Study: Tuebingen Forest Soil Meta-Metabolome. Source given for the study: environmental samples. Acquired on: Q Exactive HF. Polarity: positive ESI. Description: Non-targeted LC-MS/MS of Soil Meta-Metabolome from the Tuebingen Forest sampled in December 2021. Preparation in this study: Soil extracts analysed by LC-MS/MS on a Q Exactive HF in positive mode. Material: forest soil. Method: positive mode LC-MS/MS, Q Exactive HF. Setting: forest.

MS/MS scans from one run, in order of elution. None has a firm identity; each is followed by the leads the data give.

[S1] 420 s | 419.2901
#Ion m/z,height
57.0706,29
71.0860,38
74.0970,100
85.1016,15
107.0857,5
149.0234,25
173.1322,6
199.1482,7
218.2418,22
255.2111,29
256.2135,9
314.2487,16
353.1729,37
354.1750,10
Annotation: Tentative composition C24H39N2O4+. Confidence 0.70.
Peak formulas, by exact mass: 314.2487 = C21H32NO+ (C3H7NO3 lost) | 255.2111 = C19H27+ (C5H12N2O4 lost) | 199.1482 = C15H19+ | 173.1322 = C13H17+ | 149.0234 = C8H5O3+ | 107.0857 = C8H11+ | 85.1016 = C6H13+ | 74.0970 = C4H12N+ | 71.0860 = C5H11+ | 57.0706 = C4H9+

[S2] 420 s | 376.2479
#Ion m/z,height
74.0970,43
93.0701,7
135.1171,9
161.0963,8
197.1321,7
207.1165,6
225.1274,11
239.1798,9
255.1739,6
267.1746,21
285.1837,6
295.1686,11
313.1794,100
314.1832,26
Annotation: Tentative composition C22H34NO4+. Confidence 0.89.
Peak formulas, by exact mass: 313.1794 = C20H25O3+ (C2H9NO lost) | 295.1686 = C20H23O2+ (C2H11NO2 lost) | 267.1746 = C19H23O+ (C3H11NO3 lost) | 255.1739 = C18H23O+ (C4H11NO3 lost) | 239.1798 = C18H23+ (C4H11NO4 lost) | 197.1321 = C15H17+ (C7H17NO4 lost) | 161.0963 = C11H13O+ | 135.1171 = C10H15+ | 93.0701 = C7H9+

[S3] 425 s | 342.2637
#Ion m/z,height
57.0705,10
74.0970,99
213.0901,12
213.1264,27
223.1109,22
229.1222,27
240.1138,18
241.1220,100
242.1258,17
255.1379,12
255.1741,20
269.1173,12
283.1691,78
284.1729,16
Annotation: Tentative composition C19H36NO4+. Some main peaks are unassigned, so the spectrum may be mixed.

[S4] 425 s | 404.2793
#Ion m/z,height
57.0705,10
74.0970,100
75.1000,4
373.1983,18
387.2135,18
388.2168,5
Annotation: Ion formula C24H38NO4+; adduct and structure open. A better scan would help confirm this. Confidence 0.95.
Peak formulas, by exact mass: 57.0705 = C4H9+

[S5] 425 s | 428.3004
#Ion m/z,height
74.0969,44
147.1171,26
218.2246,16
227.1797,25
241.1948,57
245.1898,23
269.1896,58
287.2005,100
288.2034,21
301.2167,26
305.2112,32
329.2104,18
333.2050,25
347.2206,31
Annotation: Ion formula C23H42NO6+; adduct and structure open.

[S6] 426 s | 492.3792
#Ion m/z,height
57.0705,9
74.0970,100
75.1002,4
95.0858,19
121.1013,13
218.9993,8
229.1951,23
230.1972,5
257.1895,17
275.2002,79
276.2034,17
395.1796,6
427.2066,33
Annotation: Small ions: 95.0858 C7H11+. No formula scored well. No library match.

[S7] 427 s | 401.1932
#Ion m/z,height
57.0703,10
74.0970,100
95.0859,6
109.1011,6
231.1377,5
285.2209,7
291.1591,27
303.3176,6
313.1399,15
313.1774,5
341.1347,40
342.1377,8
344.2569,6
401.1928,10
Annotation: Tentative composition C21H30NaO6+. A better scan would help confirm this. Some main peaks are unassigned, so the spectrum may be mixed.

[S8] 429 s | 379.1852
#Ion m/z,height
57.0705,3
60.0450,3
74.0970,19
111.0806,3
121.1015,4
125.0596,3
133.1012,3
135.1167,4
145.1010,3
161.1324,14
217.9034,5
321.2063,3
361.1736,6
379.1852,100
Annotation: Small ions: 161.1324 C12H17+, 145.1010 C11H13+, 135.1167 C10H15+, 125.0596 C7H9O2+, 111.0806 C7H11O+. No formula scored well. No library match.

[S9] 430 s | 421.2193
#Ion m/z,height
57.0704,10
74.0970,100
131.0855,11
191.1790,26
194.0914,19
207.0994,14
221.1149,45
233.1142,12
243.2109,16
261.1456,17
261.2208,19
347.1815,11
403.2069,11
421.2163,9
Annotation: C21H34NaO7+; most likely C21H34O7 as [M+Na]+. No structure assigned. Another ion of the same compound would help confirm this. Confidence 0.88.
Peak formulas, by exact mass: 421.2163 = C21H34NaO7+ precursor | 261.2208 = C18H29O+ (C3H5NaO6 lost) | 261.1456 = C14H22NaO3+ (C7H12O4 lost) | 243.2109 = C18H27+ (C3H7NaO7 lost) | 233.1142 = C12H18NaO3+ (C9H16O4 lost) | 221.1149 = C11H18NaO3+ | 207.0994 = C10H16NaO3+ | 191.1790 = C14H23+ | 131.0855 = C10H11+ | 57.0704 = C4H9+

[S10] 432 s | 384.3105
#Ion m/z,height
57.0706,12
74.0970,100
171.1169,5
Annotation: Tentative composition C22H42NO4+. Confidence 0.90.
Peak formulas, by exact mass: 171.1169 = C13H15+ | 74.0970 = C4H12N+ | 57.0706 = C4H9+

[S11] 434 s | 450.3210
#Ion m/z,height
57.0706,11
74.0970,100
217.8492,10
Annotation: Tentative composition C26H44NO5+. Another ion of the same compound would help confirm this. Confidence 0.88.
Peak formulas, by exact mass: 74.0970 = C4H12N+ | 57.0706 = C4H9+

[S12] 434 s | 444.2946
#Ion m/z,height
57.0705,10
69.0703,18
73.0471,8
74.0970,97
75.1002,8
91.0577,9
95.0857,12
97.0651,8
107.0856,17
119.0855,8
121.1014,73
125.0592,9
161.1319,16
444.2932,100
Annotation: Small ions: 119.0855 C9H11+, 107.0856 C8H11+, 97.0651 C6H9O+, 95.0857 C7H11+, 69.0703 C5H9+. No formula scored well. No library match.

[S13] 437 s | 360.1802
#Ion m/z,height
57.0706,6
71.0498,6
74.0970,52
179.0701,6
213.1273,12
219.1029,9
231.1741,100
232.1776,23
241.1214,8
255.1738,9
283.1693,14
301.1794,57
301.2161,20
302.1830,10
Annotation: Tentative composition C20H26NO5+. Confidence 0.65.
Peak formulas, by exact mass: 301.1794 = C19H25O3+ (CHNO2 lost) | 283.1693 = C19H23O2+ (CH3NO3 lost) | 255.1738 = C18H23O+ (C2H3NO4 lost) | 231.1741 = C16H23O+ (C4H3NO4 lost) | 213.1273 = C15H17O+ (C5H9NO4 lost) | 179.0701 = C10H11O3+ (C10H15NO2 lost) | 74.0970 = C4H12N+ | 71.0498 = C4H7O+ | 57.0706 = C4H9+

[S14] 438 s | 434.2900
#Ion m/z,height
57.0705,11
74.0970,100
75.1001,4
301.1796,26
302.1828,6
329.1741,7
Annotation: Tentative composition C25H40NO5+. A better scan would help confirm this. Confidence 0.84.
Possible structures for C25H36O5 [M+NH4]+ (probability): manoalide, CC(=CCCC1=CCC(C2=CC(=O)OC2O)OC1O)CCC1=C(C)CCCC1(C)C (0.08) | CC(=CCCC(C=O)=CCC(O)C1=CC(=O)OC1O)CCC1=C(C)CCCC1(C)C (0.08) | something else (0.84)
Peak formulas, by exact mass: 301.1796 = C19H25O3+ (C6H15NO2 lost) | 74.0970 = C4H12N+ | 57.0705 = C4H9+

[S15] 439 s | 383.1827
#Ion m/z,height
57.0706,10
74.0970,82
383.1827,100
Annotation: Tentative composition C21H28NaO5+.

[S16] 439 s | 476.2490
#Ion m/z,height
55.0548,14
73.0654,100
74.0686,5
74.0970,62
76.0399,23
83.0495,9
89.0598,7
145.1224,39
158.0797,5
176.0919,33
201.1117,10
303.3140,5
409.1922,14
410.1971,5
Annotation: Tentative composition C22H38NO10+. Confidence 0.51.
Peak formulas, by exact mass: 201.1117 = C10H17O4+ | 176.0919 = C7H14NO4+ | 145.1224 = C8H17O2+ | 89.0598 = C4H9O2+ | 83.0495 = C5H7O+ | 76.0399 = C2H6NO2+ | 74.0970 = C4H12N+ | 73.0654 = C4H9O+ | 55.0548 = C4H7+

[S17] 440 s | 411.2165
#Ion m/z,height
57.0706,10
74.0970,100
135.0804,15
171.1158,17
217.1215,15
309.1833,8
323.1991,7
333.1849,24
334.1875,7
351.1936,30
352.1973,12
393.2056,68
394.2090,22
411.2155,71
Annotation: Neutral losses: H2O to 393.2056. Small ions: 135.0804 C9H11O+, 74.0970 C4H12N+. No formula scored well. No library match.

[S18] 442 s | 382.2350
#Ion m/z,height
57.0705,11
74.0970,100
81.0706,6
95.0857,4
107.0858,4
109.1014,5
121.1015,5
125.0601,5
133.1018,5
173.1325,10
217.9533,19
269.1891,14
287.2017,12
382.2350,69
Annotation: C22H33NNaO3+; most likely C22H33NO3 as [M+Na]+. No structure assigned. Confidence 0.82.
Possible structures for C22H33NO3 [M+Na]+ (probability): CC(=O)NC1CCC2(C)C(=CCC3C2CCC2(C)C(C(=O)O)CCC32)C1 (0.16) | CC1(C(=O)O)CCCC2(C)C3CC4C#CC3(CCC12)CC4C[N+](C)(C)[O-] (0.09) | something else (0.75)
Peak formulas, by exact mass: 382.2350 = C22H33NNaO3+ precursor | 287.2017 = C19H27O2+ (C3H6NNaO lost) | 173.1325 = C13H17+ | 125.0601 = C7H9O2+ | 109.1014 = C8H13+ | 107.0858 = C8H11+ | 95.0857 = C7H11+ | 81.0706 = C6H9+ | 74.0970 = C4H12N+ | 57.0705 = C4H9+

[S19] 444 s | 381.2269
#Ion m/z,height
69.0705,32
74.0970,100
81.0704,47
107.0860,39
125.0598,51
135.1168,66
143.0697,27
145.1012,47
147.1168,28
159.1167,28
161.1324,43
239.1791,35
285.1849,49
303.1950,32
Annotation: C21H33O6+; most likely C21H32O6 as [M+H]+. No structure assigned. Confidence 0.94.
Peak formulas, by exact mass: 303.1950 = C19H27O3+ (C2H6O3 lost) | 285.1849 = C19H25O2+ (C2H8O4 lost) | 239.1791 = C18H23+ (C3H10O6 lost) | 161.1324 = C12H17+ | 159.1167 = C12H15+ | 147.1168 = C11H15+ | 145.1012 = C11H13+ | 143.0697 = C7H11O3+ | 135.1168 = C10H15+ | 125.0598 = C7H9O2+ | 107.0860 = C8H11+ | 81.0704 = C6H9+ | 69.0705 = C5H9+

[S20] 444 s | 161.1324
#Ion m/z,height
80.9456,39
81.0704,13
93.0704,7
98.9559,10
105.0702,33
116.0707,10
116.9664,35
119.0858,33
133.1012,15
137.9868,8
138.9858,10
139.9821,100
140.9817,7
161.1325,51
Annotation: Ion formula C12H17+; adduct and structure open. Some main peaks are unassigned, so the spectrum may be mixed.

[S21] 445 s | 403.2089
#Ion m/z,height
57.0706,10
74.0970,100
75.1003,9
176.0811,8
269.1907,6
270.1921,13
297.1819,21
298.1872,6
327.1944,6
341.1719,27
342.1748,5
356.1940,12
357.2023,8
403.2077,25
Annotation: Ion formula C21H32NaO6+; adduct and structure open. Another ion of the same compound would help confirm this.

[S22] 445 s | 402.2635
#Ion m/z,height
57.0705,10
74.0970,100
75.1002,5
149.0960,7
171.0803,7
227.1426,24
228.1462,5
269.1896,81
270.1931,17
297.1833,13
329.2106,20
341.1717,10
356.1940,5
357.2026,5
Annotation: Tentative composition C24H36NO4+. Confidence 0.86.
Peak formulas, by exact mass: 329.2106 = C21H29O3+ (C3H7NO lost) | 269.1896 = C19H25O+ (C5H11NO3 lost) | 227.1426 = C16H19O+ (C8H17NO3 lost) | 171.0803 = C12H11O+ | 149.0960 = C10H13O+ | 74.0970 = C4H12N+ | 57.0705 = C4H9+

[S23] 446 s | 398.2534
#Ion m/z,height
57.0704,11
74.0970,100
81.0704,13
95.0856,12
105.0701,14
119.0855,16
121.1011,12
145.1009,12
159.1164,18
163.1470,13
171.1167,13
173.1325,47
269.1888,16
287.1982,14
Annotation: Tentative composition C21H36NO6+. Confidence 0.81.
Peak formulas, by exact mass: 173.1325 = C13H17+ | 171.1167 = C13H15+ | 159.1164 = C12H15+ | 145.1009 = C11H13+ | 119.0855 = C9H11+ | 105.0701 = C8H9+ | 95.0856 = C7H11+ | 81.0704 = C6H9+ | 57.0704 = C4H9+

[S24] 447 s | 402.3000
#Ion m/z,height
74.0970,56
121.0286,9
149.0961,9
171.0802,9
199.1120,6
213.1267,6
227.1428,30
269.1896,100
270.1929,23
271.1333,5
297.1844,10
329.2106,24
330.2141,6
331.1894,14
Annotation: C25H40NO3+; most likely C25H39NO3 as [M+H]+. No structure assigned. Confidence 0.78.
Peak formulas, by exact mass: 329.2106 = C21H29O3+ (C4H11N lost) | 269.1896 = C19H25O+ (C6H15NO2 lost) | 227.1428 = C16H19O+ (C9H21NO2 lost) | 213.1267 = C15H17O+ (C10H23NO2 lost) | 199.1120 = C14H15O+ | 171.0802 = C12H11O+ | 149.0961 = C10H13O+ | 121.0286 = C7H5O2+ | 74.0970 = C4H12N+

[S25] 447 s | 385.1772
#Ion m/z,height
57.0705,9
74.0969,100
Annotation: Tentative composition C21H30KO4+. Another ion of the same compound would help confirm this. Some main peaks are unassigned, so the spectrum may be mixed.

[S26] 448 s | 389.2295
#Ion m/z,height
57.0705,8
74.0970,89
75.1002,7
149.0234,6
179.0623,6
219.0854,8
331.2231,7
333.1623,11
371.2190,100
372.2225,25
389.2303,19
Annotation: Ion formula C21H34NaO5+; adduct and structure open. Another ion of the same compound would help confirm this. Some main peaks are unassigned, so the spectrum may be mixed.

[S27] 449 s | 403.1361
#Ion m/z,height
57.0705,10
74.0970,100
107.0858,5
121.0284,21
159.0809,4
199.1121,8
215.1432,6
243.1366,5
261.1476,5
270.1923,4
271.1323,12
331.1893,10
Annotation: Small ions: 74.0970 C4H12N+. No formula scored well. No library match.

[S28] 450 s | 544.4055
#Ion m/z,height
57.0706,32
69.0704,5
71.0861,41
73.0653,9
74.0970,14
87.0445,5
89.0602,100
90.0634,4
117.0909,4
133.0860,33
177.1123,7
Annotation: [M+NH4]+ of C26H54O10; best candidate, uncertain: CCCCCCCCOCCOCCOCCOCCOCCOCCOCCOCCOCCO. Likely class: Organooxygen compounds. Confidence 0.57.
Possible structures for C26H54O10 [M+NH4]+ (probability): CCCCCCCCOCCOCCOCCOCCOCCOCCOCCOCCOCCO (0.57) | CCCCC(CC)COCCOCCOCCOCCOCCOCCOCCOCCOCCO (0.07) | something else (0.36)
Peak formulas, by exact mass: 177.1123 = C8H17O4+ | 117.0909 = C6H13O2+ | 89.0602 = C4H9O2+ | 87.0445 = C4H7O2+ | 73.0653 = C4H9O+ | 71.0861 = C5H11+ | 69.0704 = C5H9+ | 57.0706 = C4H9+

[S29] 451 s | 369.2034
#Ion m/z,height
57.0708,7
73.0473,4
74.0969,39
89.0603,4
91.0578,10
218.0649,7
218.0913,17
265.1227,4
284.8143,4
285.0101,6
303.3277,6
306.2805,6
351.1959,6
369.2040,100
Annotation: Ion formula C21H30NaO4+; adduct and structure open. Another ion of the same compound would help confirm this.
